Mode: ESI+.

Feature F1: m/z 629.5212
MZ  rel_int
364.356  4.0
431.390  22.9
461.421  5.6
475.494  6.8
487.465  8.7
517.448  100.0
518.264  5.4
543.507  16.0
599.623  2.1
Reads as inorganic or metal-containing ion. A better scan would help confirm this. Confidence 0.72. RT = 2054 s

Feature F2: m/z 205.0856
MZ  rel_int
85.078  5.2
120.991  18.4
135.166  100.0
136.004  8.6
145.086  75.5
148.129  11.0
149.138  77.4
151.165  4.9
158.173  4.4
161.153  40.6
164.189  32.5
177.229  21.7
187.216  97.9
Composition C12H13O3+; not identified further. A better scan would help confirm this. Some main peaks are unassigned, so the spectrum may be mixed. RT = 2166 s

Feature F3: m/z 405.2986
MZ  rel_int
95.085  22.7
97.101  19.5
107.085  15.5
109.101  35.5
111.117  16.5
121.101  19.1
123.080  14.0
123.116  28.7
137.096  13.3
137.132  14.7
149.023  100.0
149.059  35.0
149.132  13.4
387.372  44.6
Likely formula C25H40O4 ([M+H]+, ion C25H41O4+). Confidence 0.84. RT = 2106 s.
Peak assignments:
- 95.085 C7H11+
- 97.101 C7H13+
- 107.085 C8H11+
- 109.101 C8H13+
- 111.117 C8H15+
- 121.101 C9H13+
- 123.080 C8H11O+
- 123.116 C9H15+
- 137.096 C9H13O+
- 137.132 C10H17+
- 149.023 C8H5O3+
- 149.059 C9H9O2+
- 149.132 C11H17+

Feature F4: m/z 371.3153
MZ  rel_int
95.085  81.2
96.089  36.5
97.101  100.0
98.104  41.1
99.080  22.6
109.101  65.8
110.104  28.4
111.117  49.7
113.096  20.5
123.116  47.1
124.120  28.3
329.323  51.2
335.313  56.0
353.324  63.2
Likely formula C22H42O4 ([M+H]+, ion C22H43O4+). A better scan would help confirm this. Confidence 0.81. RT = 1986 s.
Candidates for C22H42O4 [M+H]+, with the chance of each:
- Di(2-ethylhexyl) adipate, CCCCC(CC)COC(=O)CCCCC(=O)OCC(CC)CCCC 12%
- 6-hexadecoxy-6-oxohexanoic acid, CCCCCCCCCCCCCCCCOC(=O)CCCCC(=O)O 8%
- 6-(2-hexyldecoxy)-6-oxohexanoic acid, CCCCCCCCC(CCCCCC)COC(=O)CCCCC(=O)O 3%
- other 77%
Peak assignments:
- 95.085 C7H11+
- 97.101 C7H13+
- 99.080 C6H11O+
- 109.101 C8H13+
- 111.117 C8H15+
- 113.096 C7H13O+
- 123.116 C9H15+

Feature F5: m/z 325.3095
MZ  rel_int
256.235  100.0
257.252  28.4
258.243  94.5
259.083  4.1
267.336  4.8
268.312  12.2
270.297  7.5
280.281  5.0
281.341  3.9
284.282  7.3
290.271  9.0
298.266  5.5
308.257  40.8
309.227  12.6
Tentative composition C21H41O2+. A better scan would help confirm this. Some main peaks are unassigned, so the spectrum may be mixed. RT = 2067 s

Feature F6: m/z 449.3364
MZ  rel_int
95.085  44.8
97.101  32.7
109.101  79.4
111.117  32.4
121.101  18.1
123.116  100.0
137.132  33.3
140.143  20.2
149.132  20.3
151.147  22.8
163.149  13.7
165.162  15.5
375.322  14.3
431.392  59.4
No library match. No confident formula. Small ions: 163.149 C12H19+, 149.132 C11H17+, 140.143 C9H18N+, 137.132 C10H17+, 123.116 C9H15+, 121.101 C9H13+, 111.117 C8H15+, 109.101 C8H13+, 97.101 C7H13+, 95.085 C7H11+. RT = 2027 s

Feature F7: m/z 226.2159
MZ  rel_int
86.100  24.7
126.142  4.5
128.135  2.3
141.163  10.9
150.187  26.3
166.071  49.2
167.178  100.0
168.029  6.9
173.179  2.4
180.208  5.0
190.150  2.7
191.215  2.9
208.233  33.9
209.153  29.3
Tentative composition C14H28NO+. Some main peaks are unassigned, so the spectrum may be mixed. RT = 2042 s

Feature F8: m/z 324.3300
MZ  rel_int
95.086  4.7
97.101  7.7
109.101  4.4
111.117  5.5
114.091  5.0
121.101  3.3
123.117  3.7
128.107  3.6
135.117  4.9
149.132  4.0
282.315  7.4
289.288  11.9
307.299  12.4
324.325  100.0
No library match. No confident formula. Small ions: 123.117 C9H15+, 121.101 C9H13+, 111.117 C8H15+, 109.101 C8H13+, 97.101 C7H13+, 95.086 C7H11+. RT = 2013 s

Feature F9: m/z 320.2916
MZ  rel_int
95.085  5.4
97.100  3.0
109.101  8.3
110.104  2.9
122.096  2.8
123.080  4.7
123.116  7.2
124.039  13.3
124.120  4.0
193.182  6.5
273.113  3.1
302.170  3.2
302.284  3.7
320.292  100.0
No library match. No confident formula. Small ions: 109.101 C8H13+, 97.100 C7H13+, 95.085 C7H11+. RT = 2083 s

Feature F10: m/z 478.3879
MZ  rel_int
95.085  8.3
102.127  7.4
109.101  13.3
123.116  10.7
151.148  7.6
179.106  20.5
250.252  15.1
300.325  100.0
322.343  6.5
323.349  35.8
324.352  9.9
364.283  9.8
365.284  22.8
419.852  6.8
Tentative composition C29H52NO4+. Confidence 0.63. RT = 1999 s.
Peak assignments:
- 95.085 C7H11+
- 102.127 C6H16N+
- 109.101 C8H13+
- 123.116 C9H15+
- 151.148 C11H19+
- 179.106 C11H15O2+
- 250.252 C17H32N+
- 300.325 C19H42NO+
- 364.283 C22H38NO3+
- 365.284 C26H37O+

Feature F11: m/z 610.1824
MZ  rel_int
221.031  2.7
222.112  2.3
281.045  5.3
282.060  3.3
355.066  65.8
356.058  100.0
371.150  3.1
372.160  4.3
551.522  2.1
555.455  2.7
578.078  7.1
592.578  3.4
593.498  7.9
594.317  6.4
Reads as siloxane background ion. A better scan would help confirm this. Confidence 0.93. RT = 2142 s

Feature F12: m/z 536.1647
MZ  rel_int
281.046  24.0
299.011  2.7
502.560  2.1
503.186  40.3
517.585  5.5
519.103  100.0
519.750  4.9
Reads as siloxane background ion. A better scan would help confirm this. Confidence 0.93. RT = 2013 s

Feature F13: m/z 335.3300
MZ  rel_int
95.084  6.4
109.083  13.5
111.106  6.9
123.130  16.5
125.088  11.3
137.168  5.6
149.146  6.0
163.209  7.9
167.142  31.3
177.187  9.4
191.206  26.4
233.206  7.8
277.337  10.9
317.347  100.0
Composition C23H43O+; not identified further. A better scan would help confirm this. Some main peaks are unassigned, so the spectrum may be mixed. RT = 2156 s

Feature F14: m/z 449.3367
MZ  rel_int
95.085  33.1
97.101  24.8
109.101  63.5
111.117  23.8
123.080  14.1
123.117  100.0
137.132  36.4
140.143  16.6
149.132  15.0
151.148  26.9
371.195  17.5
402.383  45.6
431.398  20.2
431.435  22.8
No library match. No confident formula. Small ions: 151.148 C11H19+, 149.132 C11H17+, 140.143 C9H18N+, 137.132 C10H17+, 123.117 C9H15+, 111.117 C8H15+, 109.101 C8H13+, 97.101 C7H13+, 95.085 C7H11+. RT = 2162 s

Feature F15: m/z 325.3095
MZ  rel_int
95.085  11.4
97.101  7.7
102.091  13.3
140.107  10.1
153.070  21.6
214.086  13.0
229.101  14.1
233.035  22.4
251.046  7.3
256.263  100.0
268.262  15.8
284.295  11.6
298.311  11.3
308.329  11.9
Tentative composition C21H41O2+. A better scan would help confirm this. Some main peaks are unassigned, so the spectrum may be mixed. RT = 2066 s

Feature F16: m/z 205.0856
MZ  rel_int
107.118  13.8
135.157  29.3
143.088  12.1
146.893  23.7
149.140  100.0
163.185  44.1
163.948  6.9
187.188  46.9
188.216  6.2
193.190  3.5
Tentative composition C12H13O3+. A better scan would help confirm this. Some main peaks are unassigned, so the spectrum may be mixed. RT = 2030 s

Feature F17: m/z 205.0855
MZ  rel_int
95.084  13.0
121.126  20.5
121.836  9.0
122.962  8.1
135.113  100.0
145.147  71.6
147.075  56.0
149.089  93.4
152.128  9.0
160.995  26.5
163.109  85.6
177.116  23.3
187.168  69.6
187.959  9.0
Composition C12H13O3+; not identified further. A better scan would help confirm this. Some main peaks are unassigned, so the spectrum may be mixed. RT = 2102 s

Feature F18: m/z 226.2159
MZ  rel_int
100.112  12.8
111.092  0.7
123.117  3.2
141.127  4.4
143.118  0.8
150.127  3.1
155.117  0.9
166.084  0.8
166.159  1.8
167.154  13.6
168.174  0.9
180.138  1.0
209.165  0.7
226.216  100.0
Tentative composition C14H28NO+. A better scan would help confirm this. Confidence 0.72. RT = 2116 s.
Peak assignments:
- 100.112 C6H14N+
- 123.117 C9H15+
- 141.127 C9H17O+ (loss of C5H11N)
- 166.159 C11H20N+ (loss of C3H8O)
- 168.174 C11H22N+ (loss of C3H6O)
- 226.216 precursor

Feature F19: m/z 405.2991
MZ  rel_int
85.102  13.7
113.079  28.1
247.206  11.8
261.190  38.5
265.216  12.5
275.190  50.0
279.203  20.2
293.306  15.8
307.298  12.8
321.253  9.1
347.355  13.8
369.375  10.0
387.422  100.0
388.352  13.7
Composition C25H41O4+; not identified further. A better scan would help confirm this. Some main peaks are unassigned, so the spectrum may be mixed. RT = 2032 s

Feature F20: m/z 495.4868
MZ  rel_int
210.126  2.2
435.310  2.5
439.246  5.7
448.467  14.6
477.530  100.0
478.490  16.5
Composition C31H63N2O2+; not identified further. A better scan would help confirm this. Some main peaks are unassigned, so the spectrum may be mixed. RT = 2105 s

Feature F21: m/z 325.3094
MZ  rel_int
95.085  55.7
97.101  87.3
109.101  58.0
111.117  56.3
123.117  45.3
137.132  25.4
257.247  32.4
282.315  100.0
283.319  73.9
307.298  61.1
Likely formula C21H40O2 ([M+H]+, ion C21H41O2+). Confidence 0.72. RT = 2079 s.
Peak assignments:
- 95.085 C7H11+
- 97.101 C7H13+
- 109.101 C8H13+
- 111.117 C8H15+
- 123.117 C9H15+
- 137.132 C10H17+
- 257.247 C16H33O2+ (loss of C5H8)
- 307.298 C21H39O+ (loss of H2O)

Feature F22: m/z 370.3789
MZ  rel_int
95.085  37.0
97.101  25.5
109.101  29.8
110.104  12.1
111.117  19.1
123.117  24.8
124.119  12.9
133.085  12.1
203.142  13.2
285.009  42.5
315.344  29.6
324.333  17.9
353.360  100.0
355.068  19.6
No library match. No confident formula. Small ions: 123.117 C9H15+, 111.117 C8H15+, 109.101 C8H13+, 97.101 C7H13+, 95.085 C7H11+. RT = 2105 s

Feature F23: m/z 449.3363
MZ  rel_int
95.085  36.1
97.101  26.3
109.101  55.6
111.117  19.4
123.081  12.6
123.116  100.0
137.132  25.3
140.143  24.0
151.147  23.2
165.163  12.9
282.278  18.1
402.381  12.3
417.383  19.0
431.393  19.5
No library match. Formula candidates: C26H45N2O4+ (score 0.50, explains 86%). Top candidate: [M+H]+ of C26H44N2O4. If C26H45N2O4+: fragments: 282.278 C18H36NO+, 165.163 C12H21+, 151.147 C11H19+, 140.143 C9H18N+, 137.132 C10H17+, 123.116 C9H15+, 123.081 C8H11O+, 111.117 C8H15+, 109.101 C8H13+, 97.101 C7H13+, 95.085 C7H11+. RT = 2096 s

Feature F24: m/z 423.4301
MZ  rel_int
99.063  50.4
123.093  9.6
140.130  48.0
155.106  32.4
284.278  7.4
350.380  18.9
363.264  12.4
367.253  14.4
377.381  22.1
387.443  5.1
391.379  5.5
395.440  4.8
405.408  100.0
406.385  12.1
Tentative composition C27H55N2O+. A better scan would help confirm this. Some main peaks are unassigned, so the spectrum may be mixed. RT = 2066 s

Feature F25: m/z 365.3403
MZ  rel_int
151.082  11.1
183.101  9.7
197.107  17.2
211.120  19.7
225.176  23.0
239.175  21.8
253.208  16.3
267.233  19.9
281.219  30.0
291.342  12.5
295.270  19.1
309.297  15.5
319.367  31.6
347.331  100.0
Tentative composition C24H45O2+. Some main peaks are unassigned, so the spectrum may be mixed. RT = 2123 s

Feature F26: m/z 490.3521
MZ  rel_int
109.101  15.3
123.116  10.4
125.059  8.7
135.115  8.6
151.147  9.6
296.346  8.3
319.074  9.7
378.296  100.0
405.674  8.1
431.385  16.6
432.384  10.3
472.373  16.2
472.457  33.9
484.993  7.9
Tentative composition C29H48NO5+. A better scan would help confirm this. RT = 2028 s

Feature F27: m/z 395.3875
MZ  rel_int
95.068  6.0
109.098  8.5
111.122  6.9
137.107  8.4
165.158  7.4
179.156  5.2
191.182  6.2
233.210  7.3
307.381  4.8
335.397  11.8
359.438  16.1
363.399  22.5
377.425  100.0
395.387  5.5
Composition C26H51O2+; not identified further. A better scan would help confirm this. Some main peaks are unassigned, so the spectrum may be mixed. RT = 2026 s

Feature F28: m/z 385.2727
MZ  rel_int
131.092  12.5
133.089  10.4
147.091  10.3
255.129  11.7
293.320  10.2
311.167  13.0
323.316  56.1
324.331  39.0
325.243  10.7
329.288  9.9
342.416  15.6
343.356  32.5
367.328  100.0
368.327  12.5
Tentative composition C25H37O3+. A better scan would help confirm this. Some main peaks are unassigned, so the spectrum may be mixed. RT = 2153 s

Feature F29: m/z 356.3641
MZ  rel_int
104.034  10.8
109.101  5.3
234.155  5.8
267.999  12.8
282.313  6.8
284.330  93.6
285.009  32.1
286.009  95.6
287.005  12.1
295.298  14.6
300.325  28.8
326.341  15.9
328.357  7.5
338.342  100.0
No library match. No confident formula. Small ions: 109.101 C8H13+, 104.034 C3H6NO3+. RT = 2092 s

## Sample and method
Source: Homo sapiens
Mass spectrometer: LTQ Orbitrap Velos
Sample: method: lipidomics LC-MS/MS, HSST3 column, positive mode; time: 48 h; treatment: icMERS-CoV infection; material: primary lung fibroblasts
Project: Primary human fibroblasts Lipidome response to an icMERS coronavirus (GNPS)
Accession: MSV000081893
